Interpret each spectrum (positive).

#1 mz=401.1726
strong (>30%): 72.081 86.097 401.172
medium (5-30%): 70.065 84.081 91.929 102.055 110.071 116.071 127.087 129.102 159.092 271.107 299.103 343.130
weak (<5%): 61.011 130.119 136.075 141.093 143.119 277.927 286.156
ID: Low-mass fragments fit 159.092 C10H11N2+, 143.119 C7H15N2O+, 129.102 C6H13N2O+, 127.087 C6H11N2O+, 116.071 C5H10NO2+, 110.071 C5H8N3+, 102.055 C4H8NO2+, 86.097 C5H12N+, 84.081 C5H10N+, 72.081 C4H10N+, 70.065 C4H8N+. Possible markers: 86.097 (leucine or isoleucine immonium), 84.081 (lysine or pipecolate immonium), 70.065 (proline immonium). Retention 2.8 min.

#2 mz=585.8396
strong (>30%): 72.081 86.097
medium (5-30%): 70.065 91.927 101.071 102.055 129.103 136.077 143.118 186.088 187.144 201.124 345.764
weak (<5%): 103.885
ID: Low-mass fragments fit 129.103 C6H13N2O+, 102.055 C4H8NO2+, 101.071 C4H9N2O+, 86.097 C5H12N+, 72.081 C4H10N+, 70.065 C4H8N+. Possible markers: 86.097 (leucine or isoleucine immonium). Retention 2.8 min.

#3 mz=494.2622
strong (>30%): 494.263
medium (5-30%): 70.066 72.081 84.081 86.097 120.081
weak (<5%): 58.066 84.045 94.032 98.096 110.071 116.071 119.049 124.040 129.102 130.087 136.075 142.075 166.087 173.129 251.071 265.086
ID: Ion C26H37N3NaO5+, likely [M+Na]+ of C26H37N3O5; structure open. This ion alone may not settle the call. Retention 2.8 min.
Peak assignments: 58.066 C3H8N+; 70.066 C4H8N+; 72.081 C4H10N+; 84.045 C4H6NO+; 84.081 C5H10N+; 86.097 C5H12N+; 98.096 C6H12N+; 110.071 C5H8N3+; 116.071 C5H10NO2+; 119.049 C8H7O+; 120.081 C8H10N+; 124.040 C6H6NO2+; 129.102 C6H13N2O+; 130.087 C6H12NO2+; 136.075 C8H10NO+; 166.087 C9H12NO2+; 173.129 C8H17N2O2+; 251.071 C16H11O3+; 265.086 C17H13O3+; 494.263 C26H37N3NaO5+ precursor

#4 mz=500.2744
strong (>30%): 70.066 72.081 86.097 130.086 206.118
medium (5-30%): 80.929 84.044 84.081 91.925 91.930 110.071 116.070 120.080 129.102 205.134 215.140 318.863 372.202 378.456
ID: Ion C27H38N3O6+, likely [M+H]+ of C27H37N3O6; structure open. This scan alone may not settle the call. Retention 2.8 min.
Peak assignments: 70.066 C4H8N+; 72.081 C4H10N+; 84.044 C4H6NO+; 84.081 C5H10N+; 86.097 C5H12N+; 110.071 C5H8N3+; 116.070 C5H10NO2+; 120.080 C8H10N+; 129.102 C6H13N2O+; 130.086 C6H12NO2+; 205.134 C12H17N2O+; 206.118 C12H16NO2+; 215.140 C10H19N2O3+
Chance of each structure for C27H37N3O6 [M+H]+: O=C(CO)NCCCCN(CCCNC(=O)CCc1ccc(O)cc1)C(=O)CCc1ccc(O)cc1 (in silico), p=11%; not listed, p=89%

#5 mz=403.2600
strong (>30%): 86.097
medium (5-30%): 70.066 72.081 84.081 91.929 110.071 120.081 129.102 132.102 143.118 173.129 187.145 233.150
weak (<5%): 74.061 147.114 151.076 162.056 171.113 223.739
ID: Low-mass fragments fit 173.129 C8H17N2O2+, 143.118 C7H15N2O+, 129.102 C6H13N2O+, 120.081 C8H10N+, 110.071 C5H8N3+, 86.097 C5H12N+, 84.081 C5H10N+, 72.081 C4H10N+, 70.066 C4H8N+. Possible markers: 120.081 (phenylalanine immonium), 86.097 (leucine or isoleucine immonium). Candidate ion formulas, none certain: C23H35N2O4+ (84% of fragment height). Retention 2.8 min.

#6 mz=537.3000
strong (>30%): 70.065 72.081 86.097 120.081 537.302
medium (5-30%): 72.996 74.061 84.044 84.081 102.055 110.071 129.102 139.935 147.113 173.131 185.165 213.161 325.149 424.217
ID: Low-mass fragments fit 147.113 C6H15N2O2+, 129.102 C6H13N2O+, 120.081 C8H10N+, 110.071 C5H8N3+, 102.055 C4H8NO2+, 86.097 C5H12N+, 84.081 C5H10N+, 84.044 C4H6NO+, 74.061 C3H8NO+, 72.081 C4H10N+, 70.065 C4H8N+. Possible markers: 120.081 (phenylalanine immonium), 110.071 (histidine immonium), 86.097 (leucine or isoleucine immonium). Retention 2.8 min.

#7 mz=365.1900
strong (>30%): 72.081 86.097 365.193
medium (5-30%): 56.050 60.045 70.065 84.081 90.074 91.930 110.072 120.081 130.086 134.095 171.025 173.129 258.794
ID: Low-mass fragments fit 173.129 C8H17N2O2+, 130.086 C6H12NO2+, 120.081 C8H10N+, 110.072 C5H8N3+, 86.097 C5H12N+, 84.081 C5H10N+, 72.081 C4H10N+, 70.065 C4H8N+, 60.045 C2H6NO+, 56.050 C3H6N+. Possible markers: 110.072 (histidine immonium), 86.097 (leucine or isoleucine immonium), 84.081 (lysine or pipecolate immonium). Retention 2.9 min.

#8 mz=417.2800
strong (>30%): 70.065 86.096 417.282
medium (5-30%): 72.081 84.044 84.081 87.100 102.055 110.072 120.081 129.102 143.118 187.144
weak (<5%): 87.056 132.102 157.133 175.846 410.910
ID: Low-mass fragments fit 143.118 C7H15N2O+, 132.102 C6H14NO2+, 129.102 C6H13N2O+, 120.081 C8H10N+, 110.072 C5H8N3+, 102.055 C4H8NO2+, 87.056 C3H7N2O+, 86.096 C5H12N+, 84.081 C5H10N+, 84.044 C4H6NO+, 72.081 C4H10N+, 70.065 C4H8N+. Possible markers: 120.081 (phenylalanine immonium), 86.096 (leucine or isoleucine immonium), 84.081 (lysine or pipecolate immonium). Retention 2.9 min.

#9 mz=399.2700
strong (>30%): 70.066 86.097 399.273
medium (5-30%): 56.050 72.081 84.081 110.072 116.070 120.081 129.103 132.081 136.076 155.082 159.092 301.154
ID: Low-mass fragments fit 159.092 C10H11N2+, 155.082 C7H11N2O2+, 136.076 C8H10NO+, 132.081 C9H10N+, 129.103 C6H13N2O+, 120.081 C8H10N+, 116.070 C5H10NO2+, 110.072 C5H8N3+, 86.097 C5H12N+, 84.081 C5H10N+, 72.081 C4H10N+, 70.066 C4H8N+, 56.050 C3H6N+. Possible markers: 159.092 (tryptophan immonium), 120.081 (phenylalanine immonium), 86.097 (leucine or isoleucine immonium). Candidate ion formulas, none certain: C17H39N2O8+ (90% of fragment height). Retention 2.9 min.

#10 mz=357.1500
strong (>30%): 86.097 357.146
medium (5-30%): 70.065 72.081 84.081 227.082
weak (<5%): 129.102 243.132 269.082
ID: Low-mass fragments fit 129.102 C6H13N2O+, 86.097 C5H12N+, 84.081 C5H10N+, 72.081 C4H10N+, 70.065 C4H8N+. Possible markers: 86.097 (leucine or isoleucine immonium), 84.081 (lysine or pipecolate immonium), 70.065 (proline immonium). Retention 2.9 min.

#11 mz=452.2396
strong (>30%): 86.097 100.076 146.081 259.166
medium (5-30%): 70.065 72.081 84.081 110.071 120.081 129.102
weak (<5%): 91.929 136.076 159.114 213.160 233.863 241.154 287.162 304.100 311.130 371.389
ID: Ion C22H34N3O7+, likely [M+H]+ of C22H33N3O7; structure open. Likely class: Carboxylic acids and derivatives. Retention 2.9 min.
Peak assignments: 70.065 C4H8N+; 72.081 C4H10N+; 84.081 C5H10N+; 86.097 C5H12N+; 100.076 C5H10NO+; 110.071 C5H8N3+; 120.081 C8H10N+; 129.102 C6H13N2O+; 146.081 C6H12NO3+; 259.166 C12H23N2O4+

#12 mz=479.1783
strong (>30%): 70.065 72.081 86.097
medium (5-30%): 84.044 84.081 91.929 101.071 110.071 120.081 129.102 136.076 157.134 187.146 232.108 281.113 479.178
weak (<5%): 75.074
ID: Low-mass fragments fit 157.134 C8H17N2O+, 136.076 C8H10NO+, 129.102 C6H13N2O+, 120.081 C8H10N+, 110.071 C5H8N3+, 101.071 C4H9N2O+, 86.097 C5H12N+, 84.081 C5H10N+, 84.044 C4H6NO+, 72.081 C4H10N+, 70.065 C4H8N+. Possible markers: 120.081 (phenylalanine immonium), 110.071 (histidine immonium), 86.097 (leucine or isoleucine immonium). Candidate ion formulas, none certain: C24H28N2NaO7+ (83% of fragment height). Retention 3.0 min.

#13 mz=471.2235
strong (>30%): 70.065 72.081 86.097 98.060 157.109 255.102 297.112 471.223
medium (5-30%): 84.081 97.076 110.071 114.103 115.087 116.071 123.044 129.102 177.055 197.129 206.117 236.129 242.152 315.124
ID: Low-mass fragments fit 157.109 C6H13N4O+, 129.102 C6H13N2O+, 123.044 C7H7O2+, 116.071 C5H10NO2+, 115.087 C5H11N2O+, 114.103 C5H12N3+, 110.071 C5H8N3+, 98.060 C5H8NO+, 97.076 C5H9N2+, 86.097 C5H12N+, 84.081 C5H10N+, 72.081 C4H10N+, 70.065 C4H8N+. Possible markers: 86.097 (leucine or isoleucine immonium), 70.065 (proline immonium). Candidate ion formulas, none certain: C24H31N4O6+ (100% of fragment height). Retention 3.0 min.

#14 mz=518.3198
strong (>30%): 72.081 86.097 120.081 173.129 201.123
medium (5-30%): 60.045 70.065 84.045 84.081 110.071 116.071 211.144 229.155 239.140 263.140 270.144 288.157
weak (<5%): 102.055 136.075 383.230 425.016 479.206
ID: Low-mass fragments fit 173.129 C8H17N2O2+, 120.081 C8H10N+, 116.071 C5H10NO2+, 110.071 C5H8N3+, 86.097 C5H12N+, 84.081 C5H10N+, 84.045 C4H6NO+, 72.081 C4H10N+, 70.065 C4H8N+, 60.045 C2H6NO+. Possible markers: 120.081 (phenylalanine immonium), 86.097 (leucine or isoleucine immonium), 70.065 (proline immonium). Retention 3.0 min.

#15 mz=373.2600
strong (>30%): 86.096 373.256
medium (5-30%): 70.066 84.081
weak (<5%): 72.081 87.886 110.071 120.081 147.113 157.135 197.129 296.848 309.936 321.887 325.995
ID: Candidate ion formulas, none certain: C21H33N4O2+ (69% of fragment height). The first would be C21H32N4O2 as [M+H]+. Under C21H33N4O2+: main product ions: 197.129 C10H17N2O2+, 147.113 C6H15N2O2+, 120.081 C8H10N+, 110.071 C5H8N3+, 86.096 C5H12N+, 84.081 C5H10N+, 72.081 C4H10N+, 70.066 C4H8N+. Retention 3.0 min.

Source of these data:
Species: Mus musculus
Instrument: Q Exactive
Material: esophagus
Method: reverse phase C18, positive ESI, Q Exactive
Extract: methanol-water (1:1)
Dataset: ABX 3D Mouse Plates 1-16
Accession: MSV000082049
